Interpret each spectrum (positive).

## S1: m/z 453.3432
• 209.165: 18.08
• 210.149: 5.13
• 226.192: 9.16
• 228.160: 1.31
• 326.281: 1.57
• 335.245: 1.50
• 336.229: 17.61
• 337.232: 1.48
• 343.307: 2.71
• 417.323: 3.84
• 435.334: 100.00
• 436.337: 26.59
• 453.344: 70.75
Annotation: Tentatively O=C1CCCCC(=O)NCCCCCCNC(=O)CCCCC(=O)NCCCCCCN1 (C24H44N4O4, [M+H]+). (p = 0.65). Retention 43.6 min.
Assigned peaks: 209.165 C12H21N2O+ | 210.149 C12H20NO2+ | 226.192 C12H24N3O+ | 336.229 C18H30N3O3+ | 435.334 C24H43N4O3+ (loss of H2O) | 453.344 precursor
Candidates for C24H44N4O4 [M+H]+, with the chance of each: O=C1CCCCC(=O)NCCCCCCNC(=O)CCCCC(=O)NCCCCCCN1 0.65 | O=C1CCCCCNC(=O)CCCCCNC(=O)CCCCCNC(=O)CCCCCN1 0.08 | not listed 0.27

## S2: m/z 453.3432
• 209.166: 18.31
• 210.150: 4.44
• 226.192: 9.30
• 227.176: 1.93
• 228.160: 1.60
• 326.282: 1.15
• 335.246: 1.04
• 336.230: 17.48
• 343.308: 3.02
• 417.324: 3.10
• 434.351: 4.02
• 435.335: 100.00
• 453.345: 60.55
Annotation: Tentatively O=C1CCCCC(=O)NCCCCCCNC(=O)CCCCC(=O)NCCCCCCN1 (C24H44N4O4, [M+H]+). Class: Lactams. (p = 0.64). Retention 44.0 min.
Assigned peaks: 209.166 C12H21N2O+ | 210.150 C12H20NO2+ | 226.192 C12H24N3O+ | 435.335 C24H43N4O3+ (loss of H2O) | 453.345 precursor
Candidates for C24H44N4O4 [M+H]+, with the chance of each: O=C1CCCCC(=O)NCCCCCCNC(=O)CCCCC(=O)NCCCCCCN1 0.64 | O=C1CCCCCNC(=O)CCCCCNC(=O)CCCCCNC(=O)CCCCCN1 0.08 | not listed 0.28

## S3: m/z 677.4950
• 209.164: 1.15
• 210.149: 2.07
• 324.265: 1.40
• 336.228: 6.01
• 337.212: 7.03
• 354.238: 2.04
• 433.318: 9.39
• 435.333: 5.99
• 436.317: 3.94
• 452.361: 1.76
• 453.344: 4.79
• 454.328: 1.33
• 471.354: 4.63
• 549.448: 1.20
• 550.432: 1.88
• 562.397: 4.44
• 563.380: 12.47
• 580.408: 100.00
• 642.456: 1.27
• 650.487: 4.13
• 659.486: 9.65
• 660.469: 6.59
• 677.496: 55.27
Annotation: Formula candidates: C35H69N2O10+ 0.41. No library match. Retention 41.2 min.

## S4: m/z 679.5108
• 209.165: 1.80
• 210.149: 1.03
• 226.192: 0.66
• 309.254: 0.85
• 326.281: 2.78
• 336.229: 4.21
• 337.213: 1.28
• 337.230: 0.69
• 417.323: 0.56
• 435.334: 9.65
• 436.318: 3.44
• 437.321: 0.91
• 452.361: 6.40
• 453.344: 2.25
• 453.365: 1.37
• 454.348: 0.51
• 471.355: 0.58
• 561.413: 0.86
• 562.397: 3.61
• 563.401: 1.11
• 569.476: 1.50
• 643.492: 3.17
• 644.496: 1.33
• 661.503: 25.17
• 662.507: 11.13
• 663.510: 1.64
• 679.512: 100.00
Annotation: C36H67N6O6+; most likely C36H66N6O6 as [M+H]+. No structure assigned. (p = 0.75). Retention 43.4 min.
Assigned peaks: 209.165 C12H21N2O+ | 210.149 C12H20NO2+ | 326.281 C18H36N3O2+ | 336.229 C18H30N3O3+ | 435.334 C24H43N4O3+ | 436.318 C24H42N3O4+ | 452.361 C24H46N5O3+ | 453.344 C24H45N4O4+ | 562.397 C30H52N5O5+ | 643.492 C36H63N6O4+ (loss of 2 H2O) | 661.503 C36H65N6O5+ (loss of H2O) | 679.512 precursor
Candidates for C36H66N6O6 [M+H]+, with the chance of each: O=C1CCCCC(=O)NCCCCCCNC(=O)CCCCC(=O)NCCCCCCNC(=O)CCCCC(=O)NCCCCCCN1 0.17 | not listed 0.83

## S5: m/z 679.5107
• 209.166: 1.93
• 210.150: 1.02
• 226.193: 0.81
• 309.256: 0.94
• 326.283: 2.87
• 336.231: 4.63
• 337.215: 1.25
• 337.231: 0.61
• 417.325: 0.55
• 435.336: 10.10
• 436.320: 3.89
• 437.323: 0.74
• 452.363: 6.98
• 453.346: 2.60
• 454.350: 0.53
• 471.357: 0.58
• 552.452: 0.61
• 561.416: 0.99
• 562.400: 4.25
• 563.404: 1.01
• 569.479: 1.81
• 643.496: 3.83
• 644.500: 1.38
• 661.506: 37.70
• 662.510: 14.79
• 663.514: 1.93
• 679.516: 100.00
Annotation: C36H67N6O6+; most likely C36H66N6O6 as [M+H]+. No structure assigned. Retention 44.5 min.

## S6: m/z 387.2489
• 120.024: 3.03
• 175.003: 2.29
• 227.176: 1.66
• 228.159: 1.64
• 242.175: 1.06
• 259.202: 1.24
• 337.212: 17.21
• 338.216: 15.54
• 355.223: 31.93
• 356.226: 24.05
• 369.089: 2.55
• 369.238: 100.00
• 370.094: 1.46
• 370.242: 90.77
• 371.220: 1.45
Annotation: C19H35N2O6+; most likely C19H34N2O6 as [M+H]+. No structure assigned. A better scan would help confirm this. (p = 0.91). Retention 40.9 min.
Assigned peaks: 337.212 C18H29N2O4+ (loss of CH6O2) | 355.223 C18H31N2O5+ (loss of CH4O) | 369.238 C19H33N2O5+ (loss of H2O)
Candidates for C19H34N2O6 [M+H]+, with the chance of each: COC(=O)CCCCC(=O)NCCCCCCNC(=O)CCCCC(=O)O (in silico) 0.12 | not listed 0.88

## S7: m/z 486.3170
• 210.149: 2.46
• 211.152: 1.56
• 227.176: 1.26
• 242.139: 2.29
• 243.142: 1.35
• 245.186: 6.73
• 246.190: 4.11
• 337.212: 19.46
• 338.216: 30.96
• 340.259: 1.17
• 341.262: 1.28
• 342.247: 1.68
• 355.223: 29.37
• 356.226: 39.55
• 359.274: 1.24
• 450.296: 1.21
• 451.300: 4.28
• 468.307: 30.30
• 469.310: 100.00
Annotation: Composition C24H44N3O7+; not identified further. A better scan would help confirm this. Retention 41.1 min.

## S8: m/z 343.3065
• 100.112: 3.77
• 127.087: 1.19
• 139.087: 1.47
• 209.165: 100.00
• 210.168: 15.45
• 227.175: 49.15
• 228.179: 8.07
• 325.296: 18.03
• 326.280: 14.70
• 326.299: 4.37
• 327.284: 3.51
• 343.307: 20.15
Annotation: C18H39N4O2+; most likely C18H38N4O2 as [M+H]+. No structure assigned. Much of the strong signal is not assigned to this ion. Retention 44.1 min.

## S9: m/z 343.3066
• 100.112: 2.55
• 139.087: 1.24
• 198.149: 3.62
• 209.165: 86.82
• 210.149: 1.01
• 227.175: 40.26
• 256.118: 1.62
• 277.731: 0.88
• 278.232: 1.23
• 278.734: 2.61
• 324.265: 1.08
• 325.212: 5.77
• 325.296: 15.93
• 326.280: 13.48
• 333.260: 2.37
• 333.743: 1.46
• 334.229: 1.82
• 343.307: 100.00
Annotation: Composition C18H39N4O2+; not identified further. Retention 43.9 min.

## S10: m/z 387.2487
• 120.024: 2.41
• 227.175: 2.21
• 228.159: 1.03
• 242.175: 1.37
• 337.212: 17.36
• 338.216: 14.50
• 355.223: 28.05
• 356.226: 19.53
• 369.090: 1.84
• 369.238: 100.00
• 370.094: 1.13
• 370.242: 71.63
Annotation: C19H35N2O6+; most likely C19H34N2O6 as [M+H]+. No structure assigned. A better scan would help confirm this. (p = 0.89). Retention 41.4 min.
Assigned peaks: 337.212 C18H29N2O4+ (loss of CH6O2) | 355.223 C18H31N2O5+ (loss of CH4O) | 369.238 C19H33N2O5+ (loss of H2O)
Candidates for C19H34N2O6 [M+H]+, with the chance of each: COC(=O)CCCCC(=O)NCCCCCCNC(=O)CCCCC(=O)O (in silico) 0.11 | not listed 0.89

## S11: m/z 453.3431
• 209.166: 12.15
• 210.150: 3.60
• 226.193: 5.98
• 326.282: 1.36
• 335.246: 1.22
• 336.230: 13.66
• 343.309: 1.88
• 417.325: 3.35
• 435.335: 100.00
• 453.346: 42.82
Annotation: Tentatively O=C1CCCCC(=O)NCCCCCCNC(=O)CCCCC(=O)NCCCCCCN1 (C24H44N4O4, [M+H]+). (p = 0.64). Retention 41.2 min.
Assigned peaks: 209.166 C12H21N2O+ | 435.335 C24H43N4O3+ (loss of H2O) | 453.346 precursor
Candidates for C24H44N4O4 [M+H]+, with the chance of each: O=C1CCCCC(=O)NCCCCCCNC(=O)CCCCC(=O)NCCCCCCN1 0.64 | O=C1CCCCCNC(=O)CCCCCNC(=O)CCCCCNC(=O)CCCCCN1 0.08 | not listed 0.28

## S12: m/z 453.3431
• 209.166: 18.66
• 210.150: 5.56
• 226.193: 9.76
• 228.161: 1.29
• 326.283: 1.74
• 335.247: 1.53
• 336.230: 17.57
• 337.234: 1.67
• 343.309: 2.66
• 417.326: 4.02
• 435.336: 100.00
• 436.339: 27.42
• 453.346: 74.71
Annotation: Composition C24H45N4O4+; not identified further. Retention 42.6 min.

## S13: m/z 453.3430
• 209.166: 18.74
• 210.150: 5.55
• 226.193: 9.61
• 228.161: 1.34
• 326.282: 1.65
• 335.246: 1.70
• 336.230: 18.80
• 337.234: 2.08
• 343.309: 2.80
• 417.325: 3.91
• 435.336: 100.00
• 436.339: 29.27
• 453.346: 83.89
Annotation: Tentatively O=C1CCCCC(=O)NCCCCCCNC(=O)CCCCC(=O)NCCCCCCN1 (C24H44N4O4, [M+H]+). (p = 0.65). Retention 41.4 min.
Assigned peaks: 209.166 C12H21N2O+ | 210.150 C12H20NO2+ | 435.336 C24H43N4O3+ (loss of H2O) | 453.346 precursor
Candidates for C24H44N4O4 [M+H]+, with the chance of each: O=C1CCCCC(=O)NCCCCCCNC(=O)CCCCC(=O)NCCCCCCN1 0.65 | O=C1CCCCCNC(=O)CCCCCNC(=O)CCCCCNC(=O)CCCCCN1 0.08 | not listed 0.27

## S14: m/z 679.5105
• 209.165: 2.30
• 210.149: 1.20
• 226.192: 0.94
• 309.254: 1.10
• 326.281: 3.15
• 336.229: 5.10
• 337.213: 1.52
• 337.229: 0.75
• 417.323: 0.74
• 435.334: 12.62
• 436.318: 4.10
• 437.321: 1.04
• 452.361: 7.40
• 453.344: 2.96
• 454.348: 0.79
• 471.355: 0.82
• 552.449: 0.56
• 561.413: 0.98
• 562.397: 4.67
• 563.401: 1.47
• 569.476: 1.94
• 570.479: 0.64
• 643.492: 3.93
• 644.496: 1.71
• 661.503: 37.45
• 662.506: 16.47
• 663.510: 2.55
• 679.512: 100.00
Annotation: C36H67N6O6+; most likely C36H66N6O6 as [M+H]+. No structure assigned. (p = 0.75). Retention 42.8 min.
Assigned peaks: 209.165 C12H21N2O+ | 326.281 C18H36N3O2+ | 336.229 C18H30N3O3+ | 435.334 C24H43N4O3+ | 436.318 C24H42N3O4+ | 452.361 C24H46N5O3+ | 453.344 C24H45N4O4+ | 562.397 C30H52N5O5+ | 643.492 C36H63N6O4+ (loss of 2 H2O) | 661.503 C36H65N6O5+ (loss of H2O) | 679.512 precursor
Candidates for C36H66N6O6 [M+H]+, with the chance of each: O=C1CCCCC(=O)NCCCCCCNC(=O)CCCCC(=O)NCCCCCCNC(=O)CCCCC(=O)NCCCCCCN1 0.17 | not listed 0.83

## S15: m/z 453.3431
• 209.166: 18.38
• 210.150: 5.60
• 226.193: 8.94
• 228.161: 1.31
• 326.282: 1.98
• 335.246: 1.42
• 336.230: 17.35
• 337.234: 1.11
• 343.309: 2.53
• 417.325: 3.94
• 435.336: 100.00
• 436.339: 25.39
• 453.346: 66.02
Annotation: Tentatively O=C1CCCCC(=O)NCCCCCCNC(=O)CCCCC(=O)NCCCCCCN1 (C24H44N4O4, [M+H]+). (p = 0.65). Retention 40.9 min.
Assigned peaks: 209.166 C12H21N2O+ | 210.150 C12H20NO2+ | 435.336 C24H43N4O3+ (loss of H2O) | 453.346 precursor
Candidates for C24H44N4O4 [M+H]+, with the chance of each: O=C1CCCCC(=O)NCCCCCCNC(=O)CCCCC(=O)NCCCCCCN1 0.65 | O=C1CCCCCNC(=O)CCCCCNC(=O)CCCCCNC(=O)CCCCCN1 0.08 | not listed 0.27

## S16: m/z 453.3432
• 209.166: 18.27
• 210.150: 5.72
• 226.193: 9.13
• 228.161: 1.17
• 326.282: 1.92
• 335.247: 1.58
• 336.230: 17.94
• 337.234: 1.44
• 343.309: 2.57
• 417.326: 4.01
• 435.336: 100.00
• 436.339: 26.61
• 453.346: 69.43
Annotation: Tentatively O=C1CCCCC(=O)NCCCCCCNC(=O)CCCCC(=O)NCCCCCCN1 (C24H44N4O4, [M+H]+). Class: Lactams. (p = 0.65). Retention 43.1 min.
Assigned peaks: 209.166 C12H21N2O+ | 210.150 C12H20NO2+ | 435.336 C24H43N4O3+ (loss of H2O) | 453.346 precursor
Candidates for C24H44N4O4 [M+H]+, with the chance of each: O=C1CCCCC(=O)NCCCCCCNC(=O)CCCCC(=O)NCCCCCCN1 0.65 | O=C1CCCCCNC(=O)CCCCCNC(=O)CCCCCNC(=O)CCCCCN1 0.08 | not listed 0.27

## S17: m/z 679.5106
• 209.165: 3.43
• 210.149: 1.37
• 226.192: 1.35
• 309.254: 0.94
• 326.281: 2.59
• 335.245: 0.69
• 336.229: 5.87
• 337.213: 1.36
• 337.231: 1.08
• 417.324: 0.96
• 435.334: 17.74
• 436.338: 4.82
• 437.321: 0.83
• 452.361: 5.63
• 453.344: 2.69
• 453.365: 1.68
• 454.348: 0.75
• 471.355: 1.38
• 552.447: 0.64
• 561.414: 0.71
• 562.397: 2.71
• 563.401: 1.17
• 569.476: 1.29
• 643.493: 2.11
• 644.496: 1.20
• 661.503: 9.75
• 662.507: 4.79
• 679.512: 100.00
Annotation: C36H67N6O6+; most likely C36H66N6O6 as [M+H]+. No structure assigned. (p = 0.75). Retention 43.9 min.
Assigned peaks: 209.165 C12H21N2O+ | 210.149 C12H20NO2+ | 226.192 C12H24N3O+ | 309.254 C18H33N2O2+ | 326.281 C18H36N3O2+ | 336.229 C18H30N3O3+ | 435.334 C24H43N4O3+ | 452.361 C24H46N5O3+ | 453.344 C24H45N4O4+ | 562.397 C30H52N5O5+ | 643.493 C36H63N6O4+ (loss of 2 H2O) | 661.503 C36H65N6O5+ (loss of H2O) | 679.512 precursor
Candidates for C36H66N6O6 [M+H]+, with the chance of each: O=C1CCCCC(=O)NCCCCCCNC(=O)CCCCC(=O)NCCCCCCNC(=O)CCCCC(=O)NCCCCCCN1 0.17 | not listed 0.83

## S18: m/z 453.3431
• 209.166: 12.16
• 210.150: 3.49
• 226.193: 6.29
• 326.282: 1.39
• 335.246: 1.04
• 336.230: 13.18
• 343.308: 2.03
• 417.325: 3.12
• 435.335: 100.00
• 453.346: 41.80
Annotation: Tentatively O=C1CCCCC(=O)NCCCCCCNC(=O)CCCCC(=O)NCCCCCCN1 (C24H44N4O4, [M+H]+). Class: Lactams. (p = 0.64). Retention 42.3 min.
Assigned peaks: 209.166 C12H21N2O+ | 435.335 C24H43N4O3+ (loss of H2O) | 453.346 precursor
Candidates for C24H44N4O4 [M+H]+, with the chance of each: O=C1CCCCC(=O)NCCCCCCNC(=O)CCCCC(=O)NCCCCCCN1 0.64 | O=C1CCCCCNC(=O)CCCCCNC(=O)CCCCCNC(=O)CCCCCN1 0.08 | not listed 0.28

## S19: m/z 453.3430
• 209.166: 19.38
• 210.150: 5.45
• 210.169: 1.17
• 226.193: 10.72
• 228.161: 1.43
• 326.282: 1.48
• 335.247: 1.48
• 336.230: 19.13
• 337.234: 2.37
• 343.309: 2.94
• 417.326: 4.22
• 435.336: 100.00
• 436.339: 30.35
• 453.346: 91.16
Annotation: Tentatively O=C1CCCCC(=O)NCCCCCCNC(=O)CCCCC(=O)NCCCCCCN1 (C24H44N4O4, [M+H]+). Class: Lactams. (p = 0.65). Retention 42.0 min.
Assigned peaks: 209.166 C12H21N2O+ | 210.150 C12H20NO2+ | 435.336 C24H43N4O3+ (loss of H2O) | 453.346 precursor
Candidates for C24H44N4O4 [M+H]+, with the chance of each: O=C1CCCCC(=O)NCCCCCCNC(=O)CCCCC(=O)NCCCCCCN1 0.65 | O=C1CCCCCNC(=O)CCCCCNC(=O)CCCCCNC(=O)CCCCCN1 0.08 | not listed 0.27

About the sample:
Source given for the study: environmental samples
Instrument: LTQ Orbitrap Velos Pro
Material: stream water
Microcosm type: abiotic
Health: hydraulic fracturing impacted
Treatment: DBNPA biocide
Setting: Alex Branch stream
Time: day 7
Project: The impacts of the biocide 2-2-dibromo-3-nitrilopropionamide on microbial community structure and degradation potential in streams impacted by hydraulic fracturing activity
Tags: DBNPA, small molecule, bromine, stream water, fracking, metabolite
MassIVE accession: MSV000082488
